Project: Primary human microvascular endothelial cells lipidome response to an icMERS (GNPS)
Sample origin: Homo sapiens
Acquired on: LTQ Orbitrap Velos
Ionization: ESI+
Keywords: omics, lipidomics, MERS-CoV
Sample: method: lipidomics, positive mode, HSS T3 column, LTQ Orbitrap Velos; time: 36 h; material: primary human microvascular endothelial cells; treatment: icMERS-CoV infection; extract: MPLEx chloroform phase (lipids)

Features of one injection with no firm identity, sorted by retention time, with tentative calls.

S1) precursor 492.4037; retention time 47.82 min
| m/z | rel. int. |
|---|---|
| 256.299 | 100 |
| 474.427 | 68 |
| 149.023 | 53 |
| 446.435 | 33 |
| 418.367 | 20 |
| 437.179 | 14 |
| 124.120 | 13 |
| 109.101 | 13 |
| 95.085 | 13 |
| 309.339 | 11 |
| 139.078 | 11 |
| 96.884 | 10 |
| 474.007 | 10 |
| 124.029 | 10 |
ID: Small ions: 109.101 C8H13+, 95.085 C7H11+.

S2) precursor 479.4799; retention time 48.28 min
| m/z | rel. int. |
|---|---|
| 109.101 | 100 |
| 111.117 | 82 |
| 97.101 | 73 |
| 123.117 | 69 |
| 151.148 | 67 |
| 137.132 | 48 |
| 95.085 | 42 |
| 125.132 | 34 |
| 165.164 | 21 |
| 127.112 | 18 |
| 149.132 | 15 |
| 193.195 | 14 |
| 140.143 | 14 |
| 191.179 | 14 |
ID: Small ions: 165.164 C12H21+, 151.148 C11H19+, 149.132 C11H17+, 140.143 C9H18N+, 137.132 C10H17+, 127.112 C8H15O+, 125.132 C9H17+, 123.117 C9H15+, 111.117 C8H15+, 109.101 C8H13+, 97.101 C7H13+, 95.085 C7H11+.

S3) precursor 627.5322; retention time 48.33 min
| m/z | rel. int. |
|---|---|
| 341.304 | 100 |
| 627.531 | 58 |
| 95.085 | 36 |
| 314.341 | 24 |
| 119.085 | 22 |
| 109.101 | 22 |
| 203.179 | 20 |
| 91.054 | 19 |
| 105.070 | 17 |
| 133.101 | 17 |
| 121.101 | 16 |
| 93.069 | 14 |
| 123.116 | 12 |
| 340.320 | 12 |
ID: Small ions: 133.101 C10H13+, 123.116 C9H15+, 121.101 C9H13+, 119.085 C9H11+, 109.101 C8H13+, 105.070 C8H9+, 95.085 C7H11+, 93.069 C7H9+, 91.054 C7H7+.

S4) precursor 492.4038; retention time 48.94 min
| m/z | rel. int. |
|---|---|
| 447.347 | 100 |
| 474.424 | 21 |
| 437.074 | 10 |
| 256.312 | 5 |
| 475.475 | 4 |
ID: Not annotated.

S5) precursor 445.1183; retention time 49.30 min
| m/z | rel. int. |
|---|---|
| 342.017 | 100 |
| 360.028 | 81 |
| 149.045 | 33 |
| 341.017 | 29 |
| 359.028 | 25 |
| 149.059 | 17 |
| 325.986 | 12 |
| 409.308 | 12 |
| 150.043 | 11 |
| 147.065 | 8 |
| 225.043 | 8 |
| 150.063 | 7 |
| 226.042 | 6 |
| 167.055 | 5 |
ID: Reads as siloxane background ion. This scan alone may not settle the call.

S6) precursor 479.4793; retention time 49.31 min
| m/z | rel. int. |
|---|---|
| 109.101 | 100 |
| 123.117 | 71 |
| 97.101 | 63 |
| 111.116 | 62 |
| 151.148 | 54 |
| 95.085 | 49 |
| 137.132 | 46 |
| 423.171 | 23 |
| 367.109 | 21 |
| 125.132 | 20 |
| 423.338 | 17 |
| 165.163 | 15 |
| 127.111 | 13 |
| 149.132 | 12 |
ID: Small ions: 165.163 C12H21+, 151.148 C11H19+, 149.132 C11H17+, 137.132 C10H17+, 127.111 C8H15O+, 125.132 C9H17+, 123.117 C9H15+, 111.116 C8H15+, 109.101 C8H13+, 97.101 C7H13+, 95.085 C7H11+.

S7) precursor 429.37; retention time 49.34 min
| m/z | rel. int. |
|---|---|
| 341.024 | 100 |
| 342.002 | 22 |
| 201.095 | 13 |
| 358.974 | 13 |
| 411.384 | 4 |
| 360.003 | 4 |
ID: Reads as siloxane background ion. This scan alone may not settle the call.

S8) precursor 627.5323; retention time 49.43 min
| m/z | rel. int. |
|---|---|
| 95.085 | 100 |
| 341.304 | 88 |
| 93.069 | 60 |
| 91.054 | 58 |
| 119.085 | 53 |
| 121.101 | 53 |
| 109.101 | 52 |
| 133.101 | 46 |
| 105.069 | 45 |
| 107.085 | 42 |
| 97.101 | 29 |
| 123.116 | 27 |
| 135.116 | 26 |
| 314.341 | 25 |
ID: Small ions: 135.116 C10H15+, 133.101 C10H13+, 123.116 C9H15+, 121.101 C9H13+, 119.085 C9H11+, 109.101 C8H13+, 107.085 C8H11+, 105.069 C8H9+, 97.101 C7H13+, 95.085 C7H11+, 93.069 C7H9+, 91.054 C7H7+.

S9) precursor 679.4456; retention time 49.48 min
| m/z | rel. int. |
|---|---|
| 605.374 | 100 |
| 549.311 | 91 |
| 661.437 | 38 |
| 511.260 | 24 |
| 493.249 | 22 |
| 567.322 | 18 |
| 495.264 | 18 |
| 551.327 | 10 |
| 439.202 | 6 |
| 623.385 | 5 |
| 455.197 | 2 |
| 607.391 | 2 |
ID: Not annotated.

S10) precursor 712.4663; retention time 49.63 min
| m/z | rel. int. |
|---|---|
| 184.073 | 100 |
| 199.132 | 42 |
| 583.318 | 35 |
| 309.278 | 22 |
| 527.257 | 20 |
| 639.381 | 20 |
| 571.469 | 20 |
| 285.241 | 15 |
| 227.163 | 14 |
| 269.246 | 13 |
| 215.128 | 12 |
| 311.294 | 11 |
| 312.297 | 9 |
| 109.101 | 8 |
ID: Small ions: 109.101 C8H13+.

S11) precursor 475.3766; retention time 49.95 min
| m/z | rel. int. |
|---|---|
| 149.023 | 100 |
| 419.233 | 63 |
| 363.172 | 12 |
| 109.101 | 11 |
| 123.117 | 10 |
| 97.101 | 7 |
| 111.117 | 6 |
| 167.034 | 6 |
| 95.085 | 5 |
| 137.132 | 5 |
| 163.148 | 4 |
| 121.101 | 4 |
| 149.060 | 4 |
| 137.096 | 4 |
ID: Small ions: 123.117 C9H15+, 111.117 C8H15+, 109.101 C8H13+, 97.101 C7H13+, 95.085 C7H11+.

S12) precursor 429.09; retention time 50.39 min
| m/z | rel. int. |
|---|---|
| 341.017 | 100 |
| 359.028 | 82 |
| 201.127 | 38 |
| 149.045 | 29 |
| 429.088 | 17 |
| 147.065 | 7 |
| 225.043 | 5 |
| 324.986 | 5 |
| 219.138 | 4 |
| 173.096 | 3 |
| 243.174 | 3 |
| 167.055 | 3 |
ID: Reads as siloxane background ion.

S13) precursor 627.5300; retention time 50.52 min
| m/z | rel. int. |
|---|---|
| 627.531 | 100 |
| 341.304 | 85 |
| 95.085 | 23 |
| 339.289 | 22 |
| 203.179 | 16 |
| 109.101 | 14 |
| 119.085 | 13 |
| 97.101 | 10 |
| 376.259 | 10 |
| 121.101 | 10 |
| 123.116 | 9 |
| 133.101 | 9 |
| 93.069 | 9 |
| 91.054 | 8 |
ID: Small ions: 133.101 C10H13+, 123.116 C9H15+, 121.101 C9H13+, 119.085 C9H11+, 109.101 C8H13+, 97.101 C7H13+, 95.085 C7H11+, 93.069 C7H9+, 91.054 C7H7+.

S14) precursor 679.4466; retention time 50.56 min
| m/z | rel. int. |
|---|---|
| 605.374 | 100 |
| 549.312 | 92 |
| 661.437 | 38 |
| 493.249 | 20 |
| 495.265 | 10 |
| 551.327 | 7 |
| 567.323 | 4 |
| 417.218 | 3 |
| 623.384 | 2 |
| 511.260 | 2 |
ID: Unassigned.

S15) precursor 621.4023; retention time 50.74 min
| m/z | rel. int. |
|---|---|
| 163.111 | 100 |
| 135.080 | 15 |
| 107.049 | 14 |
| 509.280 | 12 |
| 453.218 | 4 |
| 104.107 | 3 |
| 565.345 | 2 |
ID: Small ions: 163.111 C11H15O+, 135.080 C9H11O+, 107.049 C7H7O+.

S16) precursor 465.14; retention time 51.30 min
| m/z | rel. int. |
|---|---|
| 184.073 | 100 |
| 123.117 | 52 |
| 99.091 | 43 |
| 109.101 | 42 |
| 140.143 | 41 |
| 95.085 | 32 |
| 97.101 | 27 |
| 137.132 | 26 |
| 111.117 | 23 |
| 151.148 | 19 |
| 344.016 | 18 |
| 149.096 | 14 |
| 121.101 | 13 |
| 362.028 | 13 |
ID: Small ions: 151.148 C11H19+, 149.096 C10H13O+, 140.143 C9H18N+, 137.132 C10H17+, 123.117 C9H15+, 121.101 C9H13+, 111.117 C8H15+, 109.101 C8H13+, 99.091 C5H11N2+, 97.101 C7H13+, 95.085 C7H11+.

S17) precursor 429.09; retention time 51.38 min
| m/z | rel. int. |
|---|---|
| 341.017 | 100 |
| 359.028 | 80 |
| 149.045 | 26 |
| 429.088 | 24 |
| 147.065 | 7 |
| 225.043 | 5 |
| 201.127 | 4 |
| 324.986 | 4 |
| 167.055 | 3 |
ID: Reads as siloxane background ion.

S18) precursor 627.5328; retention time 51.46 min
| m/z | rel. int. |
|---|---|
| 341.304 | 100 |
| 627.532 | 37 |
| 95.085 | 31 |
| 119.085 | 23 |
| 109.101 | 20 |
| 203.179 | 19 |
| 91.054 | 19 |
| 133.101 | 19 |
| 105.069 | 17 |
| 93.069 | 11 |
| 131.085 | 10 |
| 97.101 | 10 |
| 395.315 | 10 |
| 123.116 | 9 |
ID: Small ions: 133.101 C10H13+, 131.085 C10H11+, 123.116 C9H15+, 119.085 C9H11+, 109.101 C8H13+, 105.069 C8H9+, 97.101 C7H13+, 95.085 C7H11+, 93.069 C7H9+, 91.054 C7H7+.

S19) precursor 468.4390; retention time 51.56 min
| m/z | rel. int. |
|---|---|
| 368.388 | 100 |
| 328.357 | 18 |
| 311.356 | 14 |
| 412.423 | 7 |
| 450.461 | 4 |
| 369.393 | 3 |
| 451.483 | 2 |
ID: Unassigned.

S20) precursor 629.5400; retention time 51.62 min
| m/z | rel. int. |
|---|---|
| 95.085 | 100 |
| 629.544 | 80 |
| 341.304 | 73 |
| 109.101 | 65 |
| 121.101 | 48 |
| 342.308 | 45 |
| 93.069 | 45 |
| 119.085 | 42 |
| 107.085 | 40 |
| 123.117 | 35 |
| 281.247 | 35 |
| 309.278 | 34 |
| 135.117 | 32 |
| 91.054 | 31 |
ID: Small ions: 135.117 C10H15+, 123.117 C9H15+, 121.101 C9H13+, 119.085 C9H11+, 109.101 C8H13+, 107.085 C8H11+, 95.085 C7H11+, 93.069 C7H9+, 91.054 C7H7+.

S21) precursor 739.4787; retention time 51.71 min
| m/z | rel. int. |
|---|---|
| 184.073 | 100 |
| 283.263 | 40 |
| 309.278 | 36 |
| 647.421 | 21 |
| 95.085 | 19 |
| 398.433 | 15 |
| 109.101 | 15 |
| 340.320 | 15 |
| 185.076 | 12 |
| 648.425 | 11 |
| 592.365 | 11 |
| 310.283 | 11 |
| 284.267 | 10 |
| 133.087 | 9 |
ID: Small ions: 109.101 C8H13+, 95.085 C7H11+.

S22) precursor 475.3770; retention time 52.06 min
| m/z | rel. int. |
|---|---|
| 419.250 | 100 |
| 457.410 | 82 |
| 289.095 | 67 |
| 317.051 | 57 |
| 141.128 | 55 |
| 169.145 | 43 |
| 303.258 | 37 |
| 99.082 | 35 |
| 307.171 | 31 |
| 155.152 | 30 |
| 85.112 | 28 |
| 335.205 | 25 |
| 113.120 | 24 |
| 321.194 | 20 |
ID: Small ions: 141.128 C9H17O+.

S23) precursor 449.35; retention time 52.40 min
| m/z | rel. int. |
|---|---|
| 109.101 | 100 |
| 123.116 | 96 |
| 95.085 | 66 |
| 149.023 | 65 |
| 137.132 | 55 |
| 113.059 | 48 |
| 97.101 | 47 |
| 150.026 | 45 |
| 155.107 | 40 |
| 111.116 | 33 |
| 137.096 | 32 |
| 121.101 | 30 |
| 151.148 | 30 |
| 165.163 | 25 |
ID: Small ions: 165.163 C12H21+, 155.107 C9H15O2+, 151.148 C11H19+, 137.132 C10H17+, 123.116 C9H15+, 121.101 C9H13+, 113.059 C6H9O2+, 111.116 C8H15+, 109.101 C8H13+, 97.101 C7H13+, 95.085 C7H11+.

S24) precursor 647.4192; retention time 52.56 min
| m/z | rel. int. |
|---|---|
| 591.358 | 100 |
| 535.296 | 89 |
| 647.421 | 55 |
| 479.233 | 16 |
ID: No annotation.

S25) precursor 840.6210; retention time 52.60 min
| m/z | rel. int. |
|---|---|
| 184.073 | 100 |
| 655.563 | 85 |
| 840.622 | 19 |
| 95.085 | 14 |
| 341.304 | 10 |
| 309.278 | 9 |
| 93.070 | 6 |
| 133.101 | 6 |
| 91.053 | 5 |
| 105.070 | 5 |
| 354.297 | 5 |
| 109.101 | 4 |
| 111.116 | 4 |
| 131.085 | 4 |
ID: Small ions: 133.101 C10H13+, 105.070 C8H9+, 95.085 C7H11+, 93.070 C7H9+, 91.053 C7H7+.

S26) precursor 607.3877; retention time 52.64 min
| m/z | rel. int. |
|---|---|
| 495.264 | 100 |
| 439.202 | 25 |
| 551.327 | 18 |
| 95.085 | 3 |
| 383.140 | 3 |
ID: Unassigned.

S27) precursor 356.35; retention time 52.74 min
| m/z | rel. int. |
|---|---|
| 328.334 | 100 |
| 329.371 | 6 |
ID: No annotation.

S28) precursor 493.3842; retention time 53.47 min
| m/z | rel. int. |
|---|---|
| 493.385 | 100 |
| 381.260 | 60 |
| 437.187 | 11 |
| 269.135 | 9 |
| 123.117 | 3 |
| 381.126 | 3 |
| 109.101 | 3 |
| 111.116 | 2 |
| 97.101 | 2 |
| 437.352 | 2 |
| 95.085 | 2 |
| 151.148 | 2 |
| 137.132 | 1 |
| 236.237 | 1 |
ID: Small ions: 123.117 C9H15+.

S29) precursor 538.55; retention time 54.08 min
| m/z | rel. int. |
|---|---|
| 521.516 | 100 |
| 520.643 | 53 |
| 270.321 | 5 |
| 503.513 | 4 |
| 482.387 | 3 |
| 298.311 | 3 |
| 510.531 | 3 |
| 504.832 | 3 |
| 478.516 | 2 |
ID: Reads as inorganic or metal-containing ion.
